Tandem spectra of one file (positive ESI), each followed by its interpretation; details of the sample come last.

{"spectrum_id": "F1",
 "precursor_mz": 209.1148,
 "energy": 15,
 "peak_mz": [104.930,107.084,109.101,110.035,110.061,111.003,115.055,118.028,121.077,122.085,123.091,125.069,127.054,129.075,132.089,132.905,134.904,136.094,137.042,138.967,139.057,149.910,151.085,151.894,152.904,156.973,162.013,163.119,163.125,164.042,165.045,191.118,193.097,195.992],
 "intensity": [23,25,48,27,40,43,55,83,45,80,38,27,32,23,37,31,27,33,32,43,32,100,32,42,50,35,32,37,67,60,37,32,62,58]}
By mass alone: 109.101 C8H13+. No confident formula. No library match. Observed at 188 s.

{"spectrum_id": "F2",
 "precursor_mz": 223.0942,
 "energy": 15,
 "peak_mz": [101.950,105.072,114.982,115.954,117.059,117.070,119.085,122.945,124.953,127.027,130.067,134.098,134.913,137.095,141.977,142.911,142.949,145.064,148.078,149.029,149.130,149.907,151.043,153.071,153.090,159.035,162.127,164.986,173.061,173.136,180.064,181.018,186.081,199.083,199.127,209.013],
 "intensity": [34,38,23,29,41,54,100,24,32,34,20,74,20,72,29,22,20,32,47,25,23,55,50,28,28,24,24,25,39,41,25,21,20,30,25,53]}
Neutral losses: C3H2O3 to 137.095. No confident formula. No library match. Observed at 189 s.

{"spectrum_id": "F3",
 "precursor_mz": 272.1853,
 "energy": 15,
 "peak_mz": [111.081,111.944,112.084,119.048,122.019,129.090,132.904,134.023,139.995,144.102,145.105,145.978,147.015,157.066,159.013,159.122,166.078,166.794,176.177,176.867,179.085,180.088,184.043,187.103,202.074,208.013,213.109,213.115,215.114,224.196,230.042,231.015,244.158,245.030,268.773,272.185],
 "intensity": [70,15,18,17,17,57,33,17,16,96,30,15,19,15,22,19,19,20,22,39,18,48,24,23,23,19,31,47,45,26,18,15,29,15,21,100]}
Best ion formula, uncertain: C14H26NO4+. Much of the strong signal is not assigned to this ion. Observed at 191 s.

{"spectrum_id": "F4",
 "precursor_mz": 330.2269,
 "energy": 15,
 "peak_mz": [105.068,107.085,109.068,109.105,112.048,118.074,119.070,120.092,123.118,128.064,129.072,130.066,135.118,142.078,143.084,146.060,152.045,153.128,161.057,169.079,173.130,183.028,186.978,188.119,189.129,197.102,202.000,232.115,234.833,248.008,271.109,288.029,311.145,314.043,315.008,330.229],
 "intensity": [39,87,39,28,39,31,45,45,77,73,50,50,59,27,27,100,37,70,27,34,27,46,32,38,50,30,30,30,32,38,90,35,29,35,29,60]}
Best ion formula, uncertain: C17H32NO5+. This scan alone may not settle the call. Much of the strong signal is not assigned to this ion. Observed at 194 s.

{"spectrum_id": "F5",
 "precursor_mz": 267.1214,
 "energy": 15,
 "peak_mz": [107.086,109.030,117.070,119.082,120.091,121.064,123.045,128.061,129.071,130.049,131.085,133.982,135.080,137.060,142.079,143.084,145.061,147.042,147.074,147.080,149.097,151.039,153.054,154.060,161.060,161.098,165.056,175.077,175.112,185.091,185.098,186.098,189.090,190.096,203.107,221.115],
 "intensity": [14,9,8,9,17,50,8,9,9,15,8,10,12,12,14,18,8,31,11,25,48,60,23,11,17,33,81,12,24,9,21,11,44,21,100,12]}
Best ion formula, uncertain: C14H19O5+. Observed at 196 s.
Fragment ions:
107.086 = C8H11+ loss of C6H8O5
117.070 = C9H9+ loss of C5H10O5
121.064 = C8H9O+ loss of C6H10O4
123.045 = C7H7O2+ loss of C7H12O3
129.071 = C10H9+ loss of C4H10O5
131.085 = C10H11+ loss of C4H8O5
135.080 = C9H11O+ loss of C5H8O4
137.060 = C8H9O2+ loss of C6H10O3
147.080 = C10H11O+ loss of C4H8O4
149.097 = C10H13O+ loss of C4H6O4
151.039 = C8H7O3+ loss of C6H12O2
153.054 = C8H9O3+ loss of C6H10O2
161.060 = C10H9O2+ loss of C4H10O3
165.056 = C9H9O3+ loss of C5H10O2
175.077 = C11H11O2+ loss of C3H8O3
175.112 = C12H15O+ loss of C2H4O4
185.098 = C13H13O+ loss of CH6O4
189.090 = C12H13O2+ loss of C2H6O3
203.107 = C13H15O2+ loss of CH2O2 + H2O

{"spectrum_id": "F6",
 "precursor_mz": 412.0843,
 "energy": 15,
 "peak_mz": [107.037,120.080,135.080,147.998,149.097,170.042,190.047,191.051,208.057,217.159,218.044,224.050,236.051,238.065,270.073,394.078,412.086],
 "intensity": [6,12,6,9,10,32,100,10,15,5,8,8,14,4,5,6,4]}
Neutral losses: C6H8O6 to 236.051. By mass alone: 149.097 C10H13O+. No confident formula. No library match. Observed at 200 s.

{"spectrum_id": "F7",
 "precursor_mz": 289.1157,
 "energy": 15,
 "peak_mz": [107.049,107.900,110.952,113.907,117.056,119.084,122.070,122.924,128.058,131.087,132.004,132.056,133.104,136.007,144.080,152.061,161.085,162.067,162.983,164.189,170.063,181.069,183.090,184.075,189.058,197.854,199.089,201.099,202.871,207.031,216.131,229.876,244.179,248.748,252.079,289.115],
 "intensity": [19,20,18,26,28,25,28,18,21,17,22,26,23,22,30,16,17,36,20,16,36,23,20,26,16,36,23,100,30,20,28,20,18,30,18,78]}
By mass alone: 131.087 C10H11+. No confident formula. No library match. Observed at 204 s.

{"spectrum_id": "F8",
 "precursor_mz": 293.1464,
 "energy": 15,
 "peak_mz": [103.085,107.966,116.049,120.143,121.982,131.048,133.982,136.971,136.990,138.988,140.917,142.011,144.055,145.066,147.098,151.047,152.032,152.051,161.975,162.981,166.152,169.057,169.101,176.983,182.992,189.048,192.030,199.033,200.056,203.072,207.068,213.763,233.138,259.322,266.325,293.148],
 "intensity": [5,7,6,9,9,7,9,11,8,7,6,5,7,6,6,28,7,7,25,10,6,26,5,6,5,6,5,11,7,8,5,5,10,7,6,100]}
Best ion formula, uncertain: C13H22N2NaO4+. The call may need more than this one scan. Observed at 208 s.

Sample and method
Instrument: Waters SYNAPT G2-S
